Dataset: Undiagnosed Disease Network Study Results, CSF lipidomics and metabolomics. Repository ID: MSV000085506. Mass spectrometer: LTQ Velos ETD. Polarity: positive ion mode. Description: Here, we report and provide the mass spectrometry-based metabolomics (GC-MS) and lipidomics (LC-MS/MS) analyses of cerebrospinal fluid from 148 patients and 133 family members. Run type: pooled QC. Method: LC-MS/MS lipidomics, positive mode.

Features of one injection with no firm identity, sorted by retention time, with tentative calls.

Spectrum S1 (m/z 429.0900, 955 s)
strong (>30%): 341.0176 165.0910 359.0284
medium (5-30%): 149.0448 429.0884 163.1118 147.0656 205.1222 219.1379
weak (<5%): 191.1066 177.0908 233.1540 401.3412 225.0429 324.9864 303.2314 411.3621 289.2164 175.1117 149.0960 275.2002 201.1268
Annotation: Reads as siloxane background ion. Estimated probability 0.95.

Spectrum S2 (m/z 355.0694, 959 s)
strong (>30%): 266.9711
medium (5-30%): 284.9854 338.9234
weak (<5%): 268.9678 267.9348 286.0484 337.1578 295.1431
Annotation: Reads as inorganic or metal-containing ion. Estimated probability 0.65.

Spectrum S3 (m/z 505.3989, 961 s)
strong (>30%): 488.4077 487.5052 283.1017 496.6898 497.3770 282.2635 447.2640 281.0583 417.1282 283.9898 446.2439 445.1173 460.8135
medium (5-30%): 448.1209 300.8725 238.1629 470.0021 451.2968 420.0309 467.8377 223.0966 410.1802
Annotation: Ion formula probably C30H53N2O4+. This scan alone may not settle the call. Much of the strong signal is not assigned to this ion.

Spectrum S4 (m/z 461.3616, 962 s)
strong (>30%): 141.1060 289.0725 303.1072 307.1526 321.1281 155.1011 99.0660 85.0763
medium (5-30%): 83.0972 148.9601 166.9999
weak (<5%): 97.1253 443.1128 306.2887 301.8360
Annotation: Composition C29H49O4+; not identified further. This scan alone may not settle the call. Much of the strong signal is not assigned to this ion.

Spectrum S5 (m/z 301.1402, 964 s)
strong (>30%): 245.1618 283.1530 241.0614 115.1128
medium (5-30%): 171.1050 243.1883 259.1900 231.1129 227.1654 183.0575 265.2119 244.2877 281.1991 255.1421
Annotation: Composition C16H22NaO4+; not identified further. Another ion of the same compound would help confirm this.

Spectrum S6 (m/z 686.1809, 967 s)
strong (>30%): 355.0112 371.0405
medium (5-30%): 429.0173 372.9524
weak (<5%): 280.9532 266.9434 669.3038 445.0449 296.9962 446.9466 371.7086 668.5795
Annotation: Reads as siloxane background ion. This scan alone may not settle the call. Estimated probability 0.93.

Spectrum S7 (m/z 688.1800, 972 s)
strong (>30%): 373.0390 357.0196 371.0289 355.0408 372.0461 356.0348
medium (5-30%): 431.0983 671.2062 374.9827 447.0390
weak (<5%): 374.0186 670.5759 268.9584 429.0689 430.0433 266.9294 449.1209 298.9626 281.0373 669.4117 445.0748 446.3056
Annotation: Reads as siloxane background ion. This scan alone may not settle the call. Estimated probability 0.93.

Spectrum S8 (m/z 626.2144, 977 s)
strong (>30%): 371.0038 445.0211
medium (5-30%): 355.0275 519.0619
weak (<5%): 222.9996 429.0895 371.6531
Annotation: Reads as siloxane background ion. This scan alone may not settle the call. Estimated probability 0.93.

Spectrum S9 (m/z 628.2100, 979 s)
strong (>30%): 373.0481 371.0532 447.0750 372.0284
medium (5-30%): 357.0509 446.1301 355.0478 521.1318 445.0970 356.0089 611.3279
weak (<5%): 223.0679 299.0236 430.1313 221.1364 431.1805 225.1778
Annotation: Reads as siloxane background ion. This scan alone may not settle the call. Estimated probability 0.81.

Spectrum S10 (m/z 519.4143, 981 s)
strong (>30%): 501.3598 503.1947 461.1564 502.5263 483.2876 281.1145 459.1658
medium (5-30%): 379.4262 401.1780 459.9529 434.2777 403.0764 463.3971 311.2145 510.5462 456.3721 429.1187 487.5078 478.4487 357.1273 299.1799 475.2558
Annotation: Ion formula probably C31H55N2O4+. This scan alone may not settle the call. Much of the strong signal is not assigned to this ion.

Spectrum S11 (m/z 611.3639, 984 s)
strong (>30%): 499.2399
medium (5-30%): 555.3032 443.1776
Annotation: Ion formula probably C40H52O3P+. Class: Benzene and substituted derivatives. Estimated probability 0.66.
Candidates for C40H51O3P [M+H]+, with the chance of each: CC(C)(C)c1ccc(OP(Oc2ccc(-c3ccccc3)cc2)Oc2ccc(C(C)(C)C)cc2C(C)(C)C)c(C(C)(C)C)c1 (in silico) 10%; other 90%
Assigned peaks: 555.3032 C36H44O3P+ (loss of C4H8); 499.2399 C32H36O3P+; 443.1776 C28H28O3P+

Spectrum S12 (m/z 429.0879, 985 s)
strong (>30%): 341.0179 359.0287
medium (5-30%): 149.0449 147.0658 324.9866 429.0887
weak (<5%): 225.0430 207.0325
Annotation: Reads as siloxane background ion. Estimated probability 0.95.

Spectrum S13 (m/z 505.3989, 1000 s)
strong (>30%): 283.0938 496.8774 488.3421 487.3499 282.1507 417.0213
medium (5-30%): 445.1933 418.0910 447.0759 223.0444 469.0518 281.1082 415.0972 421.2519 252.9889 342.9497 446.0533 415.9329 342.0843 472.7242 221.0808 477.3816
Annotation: Ion formula probably C30H53N2O4+. This scan alone may not settle the call. Much of the strong signal is not assigned to this ion.

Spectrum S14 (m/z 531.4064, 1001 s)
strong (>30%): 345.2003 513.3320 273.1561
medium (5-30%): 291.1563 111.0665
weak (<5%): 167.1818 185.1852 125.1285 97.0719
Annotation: Ion formula probably C30H59O5S+. This scan alone may not settle the call. Much of the strong signal is not assigned to this ion.

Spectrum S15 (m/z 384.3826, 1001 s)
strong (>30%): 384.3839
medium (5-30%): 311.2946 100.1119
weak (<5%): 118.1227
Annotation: [M+H]+ of C24H49NO2; a weak lead is Diethylaminoethyl stearate, CCCCCCCCCCCCCCCCCC(=O)OCCN(CC)CC or something close to it. Class: Fatty Acyls. Estimated probability 0.53.
Candidates for C24H49NO2 [M+H]+, with the chance of each: Diethylaminoethyl stearate, CCCCCCCCCCCCCCCCCC(=O)OCCN(CC)CC 53%; other 47%
Assigned peaks: 384.3839 precursor; 311.2946 C20H39O2+ (loss of C4H11N); 118.1227 C6H16NO+; 100.1119 C6H14N+

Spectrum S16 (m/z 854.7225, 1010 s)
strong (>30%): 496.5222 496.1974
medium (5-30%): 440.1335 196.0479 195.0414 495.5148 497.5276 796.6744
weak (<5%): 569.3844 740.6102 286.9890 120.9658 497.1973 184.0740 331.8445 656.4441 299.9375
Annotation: Ion formula probably C54H96NO6+.
Assigned peaks: 495.5148 C33H67O2+

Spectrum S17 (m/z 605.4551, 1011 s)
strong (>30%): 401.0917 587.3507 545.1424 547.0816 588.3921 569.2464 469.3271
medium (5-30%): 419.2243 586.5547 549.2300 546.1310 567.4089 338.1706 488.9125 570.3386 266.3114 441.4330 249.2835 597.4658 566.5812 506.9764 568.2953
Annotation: Ion formula probably C40H61O4+. This scan alone may not settle the call. Much of the strong signal is not assigned to this ion.

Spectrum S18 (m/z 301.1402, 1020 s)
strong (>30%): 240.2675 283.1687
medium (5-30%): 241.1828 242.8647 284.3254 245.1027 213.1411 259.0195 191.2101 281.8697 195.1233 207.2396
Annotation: Composition C16H22NaO4+; not identified further. Another ion of the same compound would help confirm this.

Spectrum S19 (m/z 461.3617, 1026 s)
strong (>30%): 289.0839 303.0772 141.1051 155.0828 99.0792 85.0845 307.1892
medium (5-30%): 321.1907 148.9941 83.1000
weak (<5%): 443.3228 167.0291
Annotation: Ion formula probably C29H49O4+. This scan alone may not settle the call. Much of the strong signal is not assigned to this ion.

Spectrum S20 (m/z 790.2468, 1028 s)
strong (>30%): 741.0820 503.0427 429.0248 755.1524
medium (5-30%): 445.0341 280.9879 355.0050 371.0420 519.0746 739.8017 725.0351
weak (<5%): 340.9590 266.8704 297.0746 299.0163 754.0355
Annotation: Reads as siloxane background ion. This scan alone may not settle the call. Estimated probability 0.93.

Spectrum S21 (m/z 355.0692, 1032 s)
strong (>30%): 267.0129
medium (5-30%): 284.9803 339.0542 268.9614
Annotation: Reads as siloxane background ion. This scan alone may not settle the call. Estimated probability 0.93.

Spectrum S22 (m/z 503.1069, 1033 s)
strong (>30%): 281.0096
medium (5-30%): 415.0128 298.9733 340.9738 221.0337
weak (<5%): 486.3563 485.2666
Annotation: Reads as siloxane background ion. This scan alone may not settle the call. Estimated probability 0.93.
